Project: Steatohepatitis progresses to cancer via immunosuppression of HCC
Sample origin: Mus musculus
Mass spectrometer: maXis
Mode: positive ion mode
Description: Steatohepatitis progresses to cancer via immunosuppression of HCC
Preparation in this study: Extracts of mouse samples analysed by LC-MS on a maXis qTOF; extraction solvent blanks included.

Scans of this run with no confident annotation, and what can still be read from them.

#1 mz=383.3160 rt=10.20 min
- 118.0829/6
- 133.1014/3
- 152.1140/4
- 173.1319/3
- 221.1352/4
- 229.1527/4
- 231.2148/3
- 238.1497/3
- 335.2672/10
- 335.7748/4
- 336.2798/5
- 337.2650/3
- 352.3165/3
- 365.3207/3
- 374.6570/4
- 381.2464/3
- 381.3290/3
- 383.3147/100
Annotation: Tentative composition C23H43O4+. A better scan would help confirm this.

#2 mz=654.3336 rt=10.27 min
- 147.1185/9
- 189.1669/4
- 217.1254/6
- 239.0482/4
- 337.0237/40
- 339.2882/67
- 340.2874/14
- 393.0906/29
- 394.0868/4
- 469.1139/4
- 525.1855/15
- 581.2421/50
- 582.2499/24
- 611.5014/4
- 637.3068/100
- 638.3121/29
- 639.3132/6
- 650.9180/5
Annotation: Neutral losses: NH3 to 637.3068. Tentative composition C33H54NO8P2+.

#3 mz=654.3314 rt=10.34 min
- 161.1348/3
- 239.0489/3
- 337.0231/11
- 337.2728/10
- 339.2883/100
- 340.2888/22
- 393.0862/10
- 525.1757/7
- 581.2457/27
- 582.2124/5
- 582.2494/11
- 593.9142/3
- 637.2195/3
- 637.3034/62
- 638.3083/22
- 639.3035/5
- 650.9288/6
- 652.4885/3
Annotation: Neutral losses: NH3 to 637.3034. Tentative composition C33H54NO8P2+.
Chance of each structure for C33H50O8P2 [M+NH4]+: CC(C)(C)c1ccc(OP2(=O)OCC3(CO2)COP(=O)(Oc2ccc(C(C)(C)C)cc2C(C)(C)C)OC3)c(C(C)(C)C)c1, p=0.27; CC(C)(C)c1cccc(C(C)(C)C)c1OP1(=O)OCC2(CO1)COP(=O)(Oc1c(C(C)(C)C)cccc1C(C)(C)C)OC2 (in silico), p=0.03; not listed, p=0.70

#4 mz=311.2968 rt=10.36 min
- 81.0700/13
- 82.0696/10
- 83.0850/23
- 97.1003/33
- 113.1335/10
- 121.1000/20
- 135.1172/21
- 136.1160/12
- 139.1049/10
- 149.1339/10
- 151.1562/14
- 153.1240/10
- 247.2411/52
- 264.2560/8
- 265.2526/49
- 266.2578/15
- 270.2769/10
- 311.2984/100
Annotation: Neutral losses: C2H6O to 265.2526. By mass alone: 113.1335 C8H17+, 97.1003 C7H13+, 83.0850 C6H11+. Ranked ion formulas (unconfirmed): C20H39O2+ (61% of fragment height). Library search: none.

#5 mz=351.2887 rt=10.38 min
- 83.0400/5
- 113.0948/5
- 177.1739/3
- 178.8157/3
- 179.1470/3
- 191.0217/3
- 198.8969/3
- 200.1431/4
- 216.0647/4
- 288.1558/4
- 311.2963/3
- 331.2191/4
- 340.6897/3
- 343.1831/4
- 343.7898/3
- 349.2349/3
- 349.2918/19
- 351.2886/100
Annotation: Ion formula C20H40NaO3+; adduct and structure open. Another ion of the same compound would help confirm this.

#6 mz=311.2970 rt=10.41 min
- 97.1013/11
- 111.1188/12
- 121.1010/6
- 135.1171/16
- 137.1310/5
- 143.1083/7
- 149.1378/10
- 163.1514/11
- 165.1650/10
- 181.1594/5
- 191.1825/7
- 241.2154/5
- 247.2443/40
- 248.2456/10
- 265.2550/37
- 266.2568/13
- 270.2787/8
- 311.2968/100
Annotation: Neutral losses: C2H6O to 265.2550. A weak lead: FA 18:1 ethyl ester, C20H38O2, [M+H]+.

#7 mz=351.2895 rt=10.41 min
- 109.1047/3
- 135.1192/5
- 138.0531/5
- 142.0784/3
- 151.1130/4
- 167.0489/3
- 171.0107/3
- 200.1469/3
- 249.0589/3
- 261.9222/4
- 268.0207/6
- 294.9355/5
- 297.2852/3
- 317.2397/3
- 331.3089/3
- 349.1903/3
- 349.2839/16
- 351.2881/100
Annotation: Tentative composition C20H40NaO3+. Another ion of the same compound would help confirm this.

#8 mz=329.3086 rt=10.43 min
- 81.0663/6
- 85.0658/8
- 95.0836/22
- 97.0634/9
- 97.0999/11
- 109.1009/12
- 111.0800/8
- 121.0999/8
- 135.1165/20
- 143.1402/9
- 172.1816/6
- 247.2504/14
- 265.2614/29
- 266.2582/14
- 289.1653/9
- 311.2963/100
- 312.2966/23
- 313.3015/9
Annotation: Neutral losses: H2O to 311.2963. Tentative composition C20H41O3+. A better scan would help confirm this.
Chance of each structure for C20H40O3 [M+H]+: Glycol stearate, CCCCCCCCCCCCCCCCCC(=O)OCCO, p=0.18; ethyl 12-hydroxyoctadecanoate, CCCCCCC(O)CCCCCCCCCCC(=O)OCC, p=0.04; 3-hydroxyeicosanoate, CCCCCCCCCCCCCCCCCC(O)CC(=O)O, p=0.04; 12-hydroxyicosanoic acid, CCCCCCCCC(O)CCCCCCCCCCC(=O)O, p=0.03; not listed, p=0.71

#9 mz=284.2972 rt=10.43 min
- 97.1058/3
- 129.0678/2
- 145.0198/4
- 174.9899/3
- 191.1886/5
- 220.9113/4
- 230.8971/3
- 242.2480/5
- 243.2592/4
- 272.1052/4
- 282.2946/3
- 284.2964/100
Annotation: Neutral losses: C3H6 to 242.2480. Tentative composition C18H38NO+. A better scan would help confirm this.

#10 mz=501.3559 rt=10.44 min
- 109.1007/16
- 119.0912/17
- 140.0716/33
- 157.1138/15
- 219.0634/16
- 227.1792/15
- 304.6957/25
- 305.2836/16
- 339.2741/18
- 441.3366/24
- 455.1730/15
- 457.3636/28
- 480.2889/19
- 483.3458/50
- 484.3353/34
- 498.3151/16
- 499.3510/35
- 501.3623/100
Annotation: Neutral losses: H2O to 483.3458, CO2 to 457.3636, C2H4O2 to 441.3366. Tentative composition C31H49O5+. A better scan would help confirm this.

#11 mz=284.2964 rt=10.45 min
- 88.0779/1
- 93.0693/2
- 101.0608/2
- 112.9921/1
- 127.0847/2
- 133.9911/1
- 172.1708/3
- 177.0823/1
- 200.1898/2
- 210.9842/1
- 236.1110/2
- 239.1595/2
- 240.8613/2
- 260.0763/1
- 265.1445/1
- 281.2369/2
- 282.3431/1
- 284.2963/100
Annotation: Tentative composition C18H38NO+. A better scan would help confirm this.

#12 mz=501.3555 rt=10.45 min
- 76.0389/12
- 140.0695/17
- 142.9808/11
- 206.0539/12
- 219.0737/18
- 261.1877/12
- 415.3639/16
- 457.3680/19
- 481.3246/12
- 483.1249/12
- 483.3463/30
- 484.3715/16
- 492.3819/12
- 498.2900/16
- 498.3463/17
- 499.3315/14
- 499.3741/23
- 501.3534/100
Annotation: Neutral losses: H2O to 483.3463, CO2 to 457.3680. Tentative composition C31H49O5+. A better scan would help confirm this. Much of the strong signal is not assigned to this ion.

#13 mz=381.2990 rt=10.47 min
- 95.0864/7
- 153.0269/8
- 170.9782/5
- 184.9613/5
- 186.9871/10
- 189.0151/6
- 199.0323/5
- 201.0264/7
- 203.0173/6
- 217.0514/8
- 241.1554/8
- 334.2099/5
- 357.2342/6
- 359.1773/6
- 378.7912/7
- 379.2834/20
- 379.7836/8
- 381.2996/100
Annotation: Tentative composition C21H42NaO4+. A better scan would help confirm this.

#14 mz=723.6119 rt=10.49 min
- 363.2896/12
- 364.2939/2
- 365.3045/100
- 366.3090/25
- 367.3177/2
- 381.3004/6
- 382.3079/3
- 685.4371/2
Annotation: Ranked ion formulas (unconfirmed): C44H83O7+ (91% of fragment height). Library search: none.

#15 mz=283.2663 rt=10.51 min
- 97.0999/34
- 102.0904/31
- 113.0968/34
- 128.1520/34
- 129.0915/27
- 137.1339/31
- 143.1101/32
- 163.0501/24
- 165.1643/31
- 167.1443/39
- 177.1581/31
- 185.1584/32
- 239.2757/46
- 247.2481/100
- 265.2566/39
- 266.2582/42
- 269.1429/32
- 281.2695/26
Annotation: Neutral losses: H2O to 265.2566, CO2 to 239.2757. Ion formula C18H35O2+; adduct and structure open. A better scan would help confirm this.

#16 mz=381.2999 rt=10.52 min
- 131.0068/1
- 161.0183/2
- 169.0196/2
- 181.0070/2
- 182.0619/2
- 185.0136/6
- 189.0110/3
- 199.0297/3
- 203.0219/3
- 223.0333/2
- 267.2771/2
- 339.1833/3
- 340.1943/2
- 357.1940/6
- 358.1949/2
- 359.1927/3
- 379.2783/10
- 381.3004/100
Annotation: Tentative composition C21H42NaO4+. A better scan would help confirm this.

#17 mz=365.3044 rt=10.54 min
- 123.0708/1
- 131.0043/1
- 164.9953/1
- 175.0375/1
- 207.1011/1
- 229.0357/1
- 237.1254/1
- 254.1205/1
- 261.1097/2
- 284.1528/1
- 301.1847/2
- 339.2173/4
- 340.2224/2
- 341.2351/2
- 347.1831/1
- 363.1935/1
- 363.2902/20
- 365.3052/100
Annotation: Tentative composition C21H42NaO3+. A better scan would help confirm this.

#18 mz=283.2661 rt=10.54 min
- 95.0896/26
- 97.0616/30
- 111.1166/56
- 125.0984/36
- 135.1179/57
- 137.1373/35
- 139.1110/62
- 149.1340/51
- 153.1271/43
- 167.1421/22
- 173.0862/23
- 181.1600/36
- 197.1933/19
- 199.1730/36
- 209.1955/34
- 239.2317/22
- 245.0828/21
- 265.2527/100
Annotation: Ion formula C18H35O2+; adduct and structure open. A better scan would help confirm this. Much of the strong signal is not assigned to this ion.

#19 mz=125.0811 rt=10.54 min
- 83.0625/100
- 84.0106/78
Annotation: Tentative composition C5H9N4+. A better scan would help confirm this.

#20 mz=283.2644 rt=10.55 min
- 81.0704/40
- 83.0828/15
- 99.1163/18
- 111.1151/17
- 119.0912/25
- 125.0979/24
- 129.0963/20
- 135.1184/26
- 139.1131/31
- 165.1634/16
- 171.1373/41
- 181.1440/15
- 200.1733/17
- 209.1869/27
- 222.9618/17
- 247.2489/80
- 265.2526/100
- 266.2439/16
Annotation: Neutral losses: H2O to 265.2526. Tentative composition C18H35O2+.

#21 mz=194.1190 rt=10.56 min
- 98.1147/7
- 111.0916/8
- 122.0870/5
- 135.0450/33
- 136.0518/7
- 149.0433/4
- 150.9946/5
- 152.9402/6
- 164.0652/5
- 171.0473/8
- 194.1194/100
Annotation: Neutral losses: C3H9N to 135.0450. Ion formula C11H16NO2+; adduct and structure open. A better scan would help confirm this.

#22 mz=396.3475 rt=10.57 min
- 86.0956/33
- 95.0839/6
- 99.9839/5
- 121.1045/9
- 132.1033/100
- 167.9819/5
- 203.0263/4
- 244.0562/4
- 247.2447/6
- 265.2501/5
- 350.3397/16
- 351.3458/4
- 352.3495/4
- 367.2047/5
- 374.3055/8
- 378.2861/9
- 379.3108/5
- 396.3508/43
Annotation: Neutral losses: CH2O2 to 350.3397. A weak lead: FA 18:1 amide of leucine, C24H45NO3, [M+H]+. A better scan would help confirm this.

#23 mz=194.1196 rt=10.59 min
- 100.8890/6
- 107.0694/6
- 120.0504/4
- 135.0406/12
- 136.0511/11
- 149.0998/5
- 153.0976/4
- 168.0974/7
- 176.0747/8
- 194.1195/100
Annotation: Ion formula C11H16NO2+; adduct and structure open. A better scan would help confirm this.

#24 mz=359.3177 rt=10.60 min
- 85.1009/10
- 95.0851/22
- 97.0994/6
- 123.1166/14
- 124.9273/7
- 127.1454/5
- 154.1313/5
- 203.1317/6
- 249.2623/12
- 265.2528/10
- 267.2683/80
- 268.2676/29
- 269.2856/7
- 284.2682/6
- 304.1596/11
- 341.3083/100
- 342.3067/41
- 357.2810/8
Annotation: Neutral losses: H2O to 341.3083. A weak lead: MG 18:0, C21H42O4, [M+H]+.

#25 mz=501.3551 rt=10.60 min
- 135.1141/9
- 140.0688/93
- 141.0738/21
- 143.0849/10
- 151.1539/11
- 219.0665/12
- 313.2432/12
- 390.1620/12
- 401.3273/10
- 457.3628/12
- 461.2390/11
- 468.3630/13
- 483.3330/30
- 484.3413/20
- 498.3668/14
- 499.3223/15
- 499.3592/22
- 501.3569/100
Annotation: Neutral losses: CO2 to 457.3628. Tentative composition C31H49O5+. A better scan would help confirm this. Much of the strong signal is not assigned to this ion.
